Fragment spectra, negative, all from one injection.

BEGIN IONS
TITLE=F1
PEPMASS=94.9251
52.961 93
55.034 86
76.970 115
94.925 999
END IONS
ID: Reads as inorganic or metal-containing ion. A better scan would help confirm this. tR 7.8 min. Collision energy 77.

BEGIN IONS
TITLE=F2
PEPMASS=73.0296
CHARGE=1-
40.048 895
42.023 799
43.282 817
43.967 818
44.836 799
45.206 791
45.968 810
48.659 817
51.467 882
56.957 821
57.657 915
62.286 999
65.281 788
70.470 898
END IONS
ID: Ion formula C3H5O2-; adduct and structure open. May be an in-source fragment. Some main peaks are unassigned, so the spectrum may be mixed. tR 7.8 min. Collision energy 77.

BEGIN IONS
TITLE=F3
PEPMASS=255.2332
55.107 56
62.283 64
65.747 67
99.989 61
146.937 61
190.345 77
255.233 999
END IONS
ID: Ion formula C16H31O2-; adduct and structure open. A better scan would help confirm this. tR 7.8 min. Collision energy 77.

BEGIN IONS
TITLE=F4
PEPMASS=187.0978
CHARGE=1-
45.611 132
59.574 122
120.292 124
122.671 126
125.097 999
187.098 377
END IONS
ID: Likely formula C9H16O4 ([M-H]-, ion C9H15O4-). A better scan would help confirm this. tR 7.9 min. Collision energy 77.
Chance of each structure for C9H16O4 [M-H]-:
Azelaic acid, O=C(O)CCCCCCCC(=O)O (0.43)
something else (0.57)
Assigned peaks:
125.097 C8H13O- loss of CH2O3
187.098 C9H15O4- precursor

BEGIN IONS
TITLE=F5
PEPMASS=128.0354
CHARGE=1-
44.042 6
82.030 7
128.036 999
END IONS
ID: Ion formula C5H6NO3-; adduct and structure open. Class: Carboxylic acids and derivatives. A better scan would help confirm this. tR 7.9 min. Collision energy 77.
Assigned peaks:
82.030 C4H4NO- loss of CH2O2
128.036 C5H6NO3- precursor

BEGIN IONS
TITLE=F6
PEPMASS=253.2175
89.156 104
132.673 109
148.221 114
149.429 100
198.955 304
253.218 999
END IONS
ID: Ion formula C16H29O2-; adduct and structure open. A better scan would help confirm this. The spectrum may be mixed. tR 7.9 min. Collision energy 77.

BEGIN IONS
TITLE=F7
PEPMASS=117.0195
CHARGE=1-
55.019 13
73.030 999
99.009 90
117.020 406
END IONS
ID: [M-H]- of C4H6O4; a weak lead is Succinic acid, O=C(O)CCC(=O)O or something close to it. tR 7.9 min. Collision energy 77.
Chance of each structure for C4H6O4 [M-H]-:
Succinic acid, O=C(O)CCC(=O)O (0.47)
something else (0.53)
Assigned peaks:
73.030 C3H5O2- loss of CO2
99.009 C4H3O3- loss of H2O
117.020 C4H5O4- precursor

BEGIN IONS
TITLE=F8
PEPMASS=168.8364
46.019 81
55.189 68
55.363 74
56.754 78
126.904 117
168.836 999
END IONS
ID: Reads as inorganic or metal-containing ion. A better scan would help confirm this. tR 7.9 min. Collision energy 77.

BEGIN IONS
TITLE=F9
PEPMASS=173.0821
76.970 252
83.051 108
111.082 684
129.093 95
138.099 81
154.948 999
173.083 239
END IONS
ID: Likely formula C8H14O4 ([M-H]-, ion C8H13O4-). The spectrum may be mixed. tR 7.9 min. Collision energy 77.

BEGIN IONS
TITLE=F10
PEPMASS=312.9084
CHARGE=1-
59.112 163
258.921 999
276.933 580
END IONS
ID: Reads as silver adduct ion (AgC8H4N3O2S-). tR 7.9 min. Collision energy 77.

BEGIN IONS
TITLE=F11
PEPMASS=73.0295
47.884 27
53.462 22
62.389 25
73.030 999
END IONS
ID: Ion formula probably C3H5O2-. A better scan would help confirm this. tR 7.9 min. Collision energy 77.

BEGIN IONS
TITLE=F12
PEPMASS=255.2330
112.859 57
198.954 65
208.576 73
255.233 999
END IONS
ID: Ion formula C16H31O2-; adduct and structure open. A better scan would help confirm this. tR 7.9 min. Collision energy 77.

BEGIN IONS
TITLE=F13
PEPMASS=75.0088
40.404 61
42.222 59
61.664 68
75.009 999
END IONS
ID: Ion formula C2H3O3-; adduct and structure open. A better scan would help confirm this. tR 7.9 min. Collision energy 77.

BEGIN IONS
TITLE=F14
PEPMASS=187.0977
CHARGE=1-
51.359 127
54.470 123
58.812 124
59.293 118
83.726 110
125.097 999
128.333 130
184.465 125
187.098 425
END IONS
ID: Likely formula C9H16O4 ([M-H]-, ion C9H15O4-). A better scan would help confirm this. tR 7.9 min. Collision energy 77.
Chance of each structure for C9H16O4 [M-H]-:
Azelaic acid, O=C(O)CCCCCCCC(=O)O (0.41)
something else (0.59)
Assigned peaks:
125.097 C8H13O- loss of CH2O3
187.098 C9H15O4- precursor

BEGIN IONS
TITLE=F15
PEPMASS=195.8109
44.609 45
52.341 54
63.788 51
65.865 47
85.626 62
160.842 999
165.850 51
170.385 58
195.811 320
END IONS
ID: Reads as inorganic or metal-containing ion. A better scan would help confirm this. tR 7.9 min. Collision energy 77.

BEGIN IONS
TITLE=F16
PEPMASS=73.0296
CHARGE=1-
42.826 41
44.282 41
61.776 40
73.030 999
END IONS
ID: Ion formula C3H5O2-; adduct and structure open. A better scan would help confirm this. tR 8.0 min. Collision energy 77.

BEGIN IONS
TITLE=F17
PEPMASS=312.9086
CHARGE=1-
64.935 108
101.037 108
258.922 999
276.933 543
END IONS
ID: Reads as inorganic or metal-containing ion. tR 8.0 min. Collision energy 77.

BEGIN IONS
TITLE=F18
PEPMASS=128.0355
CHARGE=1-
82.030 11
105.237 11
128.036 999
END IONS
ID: Ion formula C5H6NO3-; adduct and structure open. A better scan would help confirm this. tR 8.0 min. Collision energy 77.
Assigned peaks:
82.030 C4H4NO- loss of CH2O2
128.036 C5H6NO3- precursor

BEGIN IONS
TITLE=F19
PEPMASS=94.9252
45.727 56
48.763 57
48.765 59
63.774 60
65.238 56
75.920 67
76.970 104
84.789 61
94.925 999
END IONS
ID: Reads as inorganic or metal-containing ion. A better scan would help confirm this. tR 8.0 min. Collision energy 77.

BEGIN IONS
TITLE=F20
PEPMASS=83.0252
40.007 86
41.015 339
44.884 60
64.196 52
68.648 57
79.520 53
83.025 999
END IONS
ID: Likely formula C3H4N2O ([M-H]-, ion C3H3N2O-). tR 8.0 min. Collision energy 77.
Chance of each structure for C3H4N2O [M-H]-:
N-cyanoacetamide, CC(=O)NC#N (0.45)
something else (0.55)

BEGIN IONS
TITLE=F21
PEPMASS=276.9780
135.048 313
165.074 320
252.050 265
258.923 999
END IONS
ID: Reads as inorganic or metal-containing ion. A better scan would help confirm this. tR 8.0 min. Collision energy 77.

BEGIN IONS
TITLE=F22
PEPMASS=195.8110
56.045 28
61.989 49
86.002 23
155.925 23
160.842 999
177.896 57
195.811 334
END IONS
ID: Reads as inorganic or metal-containing ion. tR 8.0 min. Collision energy 77.

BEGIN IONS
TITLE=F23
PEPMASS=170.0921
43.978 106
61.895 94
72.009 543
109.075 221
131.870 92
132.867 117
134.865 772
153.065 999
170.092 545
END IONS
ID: Neutral losses: NH3 to 153.065. No formula scored well. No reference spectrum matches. tR 8.0 min. Collision energy 77.

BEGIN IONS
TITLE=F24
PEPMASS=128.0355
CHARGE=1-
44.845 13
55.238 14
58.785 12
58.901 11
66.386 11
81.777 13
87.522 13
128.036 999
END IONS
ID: Ion formula C5H6NO3-; adduct and structure open. A better scan would help confirm this. tR 8.0 min. Collision energy 77.

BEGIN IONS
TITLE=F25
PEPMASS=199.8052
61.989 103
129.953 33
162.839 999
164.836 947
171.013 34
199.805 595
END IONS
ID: Reads as inorganic or metal-containing ion. tR 8.0 min. Collision energy 77.

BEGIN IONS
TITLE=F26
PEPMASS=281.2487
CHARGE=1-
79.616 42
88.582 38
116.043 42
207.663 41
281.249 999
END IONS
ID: Ion formula probably C18H33O2-. A better scan would help confirm this. tR 8.0 min. Collision energy 77.

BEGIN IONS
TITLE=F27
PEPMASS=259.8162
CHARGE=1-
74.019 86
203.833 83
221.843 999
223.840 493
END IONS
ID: Reads as inorganic or metal-containing ion. tR 8.0 min. Collision energy 77.

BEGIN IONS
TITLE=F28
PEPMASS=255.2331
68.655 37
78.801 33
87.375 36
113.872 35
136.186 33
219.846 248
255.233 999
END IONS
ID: Ion formula C16H31O2-; adduct and structure open. A better scan would help confirm this. tR 8.0 min. Collision energy 77.

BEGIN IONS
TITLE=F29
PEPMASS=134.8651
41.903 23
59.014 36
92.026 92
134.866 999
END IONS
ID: Reads as inorganic or metal-containing ion. A better scan would help confirm this. The spectrum may be mixed. tR 8.0 min. Collision energy 77.

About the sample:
Species: Escherichia coli
MS platform: Thermo Orbitrap Exploris 240
Dose: 4x MIC
Strain: clinical isolate
Time: 0 h
Material: bacterial cell pellet
Dataset: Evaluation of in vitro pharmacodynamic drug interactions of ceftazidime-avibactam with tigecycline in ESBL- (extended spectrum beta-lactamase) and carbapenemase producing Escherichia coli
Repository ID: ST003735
